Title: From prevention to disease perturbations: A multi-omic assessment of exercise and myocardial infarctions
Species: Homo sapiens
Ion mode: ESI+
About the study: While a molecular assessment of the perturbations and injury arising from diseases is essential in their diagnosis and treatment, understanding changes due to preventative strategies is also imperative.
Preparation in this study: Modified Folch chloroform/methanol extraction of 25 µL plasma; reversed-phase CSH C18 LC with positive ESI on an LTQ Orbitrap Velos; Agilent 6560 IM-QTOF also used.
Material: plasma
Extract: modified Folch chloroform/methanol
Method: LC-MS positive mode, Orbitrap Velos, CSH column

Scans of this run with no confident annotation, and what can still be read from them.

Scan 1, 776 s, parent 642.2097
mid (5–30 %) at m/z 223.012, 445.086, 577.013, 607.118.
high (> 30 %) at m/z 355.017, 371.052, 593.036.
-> Likely siloxane background ion. A better scan would help confirm this. (p = 0.93)

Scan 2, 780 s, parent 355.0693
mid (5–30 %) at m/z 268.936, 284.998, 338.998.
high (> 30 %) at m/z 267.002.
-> Likely siloxane background ion. A better scan would help confirm this. (p = 0.93)

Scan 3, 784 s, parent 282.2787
mid (5–30 %) at m/z 95.085 [C7H11+], 97.101 [C7H13+], 109.101 [C8H13+], 111.117 [C8H15+], 114.091 [C6H12NO+], 121.101 [C9H13+], 128.107 [C7H14NO+], 135.117 [C10H15+], 142.123 [C8H16NO+], 149.132 [C11H17+], 163.148.
high (> 30 %) at m/z 247.242 [C18H31+ loss of H2O + NH3], 265.253 [C18H33O+ loss of NH3], 282.279 [precursor].
-> Tentatively the lipid FA 18:1 amide (C18H35NO, [M+H]+). (p = 0.61)

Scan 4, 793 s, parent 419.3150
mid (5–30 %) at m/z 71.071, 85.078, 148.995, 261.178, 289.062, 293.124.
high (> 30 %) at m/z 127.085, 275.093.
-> Ion formula probably C26H43O4+. A better scan would help confirm this. Some main peaks are unassigned, so the spectrum may be mixed.

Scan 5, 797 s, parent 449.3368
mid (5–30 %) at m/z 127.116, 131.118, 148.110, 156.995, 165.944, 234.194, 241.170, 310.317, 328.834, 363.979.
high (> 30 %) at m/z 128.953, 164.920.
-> Ion formula probably C26H45N2O4+. A better scan would help confirm this.

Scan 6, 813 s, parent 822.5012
low (≤ 5 %) at m/z 588.303 [C32H43N3NaO6+], 765.359.
mid (5–30 %) at m/z 325.091, 368.064 [C19H11N3NaO4+], 382.102, 386.107.
high (> 30 %) at m/z 586.276 [C33H41NNaO7+], 604.256, 766.377.
-> Likely formula C48H69N3O7 ([M+Na]+, ion C48H69N3NaO7+). A better scan would help confirm this. (p = 0.83).
Chance of each structure for C48H69N3O7 [M+Na]+: CC(C)(C)c1cc(Cn2c(=O)n(Cc3cc(C(C)(C)C)c(O)c(C(C)(C)C)c3)c(=O)n(Cc3cc(C(C)(C)C)c(O)c(C(C)(C)CO)c3)c2=O)cc(C(C)(C)C)c1O (in silico) (0.05); CC(C)(C)c1cc(Cn2c(=O)n(Cc3cc(C(C)(C)C)c(O)c(C(C)(C)C)c3)c(=O)n(C(O)c3cc(C(C)(C)C)c(O)c(C(C)(C)C)c3)c2=O)cc(C(C)(C)C)c1O (in silico) (0.03); CC(C)(C)c1cc(Cn2c(=O)n(Cc3cc(C(C)(C)C)c(O)c(C(C)(C)C)c3)c(=O)n(Cc3cc(C(C)(C)C)c(O)c(C(C)(C)C)c3O)c2=O)cc(C(C)(C)C)c1O (in silico) (0.03); other (0.89)

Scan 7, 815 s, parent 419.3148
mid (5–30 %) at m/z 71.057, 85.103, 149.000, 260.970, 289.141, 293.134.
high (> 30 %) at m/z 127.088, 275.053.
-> Composition C26H43O4+; not identified further. A better scan would help confirm this. Some main peaks are unassigned, so the spectrum may be mixed.

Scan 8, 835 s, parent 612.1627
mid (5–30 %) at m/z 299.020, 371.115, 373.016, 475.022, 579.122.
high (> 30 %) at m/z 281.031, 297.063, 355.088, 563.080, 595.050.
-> Likely siloxane background ion. A better scan would help confirm this. (p = 0.93)
